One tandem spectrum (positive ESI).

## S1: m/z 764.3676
84.080:8[C5H10N+] 129.102:42[C6H13N2O+] 138.055:13[C7H8NO2+] 144.063:7 204.088:6[C9H10N5O+] 258.145:13[C12H16N7+] 289.189:19[C15H23N5O+•] 399.257:7 401.202:13 418.237:11 454.221:7 472.234:13[C15H34N7O10+] 561.284:20 579.038:6 739.956:7 746.360:13 747.354:10 764.365:100[C31H54N7O15+ (precursor)]
C31H54N7O15+; most likely C31H53N7O15 as [M+H]+. No structure assigned. Elutes at 121 s.
Ranked candidates for C31H53N7O15 [M+H]+: CC(=O)NC1C(O)OC(CO)C(O)C1OC(C)C(=O)NC(C)C(=O)NC(CCC(=O)NC(CCCCN)C(=O)NC(C)C(=O)NC(C)C(=O)O)C(=O)O 0.39; (NAG)(anMUR)-AqK, CC(=O)NC1C(OC2C3COC(O3)C(N)C2OC(C)C(=O)NC(C)C(=O)NC(CCC(=O)NC(CCCCN)C(=O)O)C(N)=O)OC(CO)C(O)C1O 0.09; something else 0.52

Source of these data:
Sample origin: Homo sapiens
Acquired on: maXis impact HD
Sample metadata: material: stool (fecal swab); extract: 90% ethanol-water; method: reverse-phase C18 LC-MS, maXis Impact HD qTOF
Title: American Gut Phase 1 - Metabolomics
Repository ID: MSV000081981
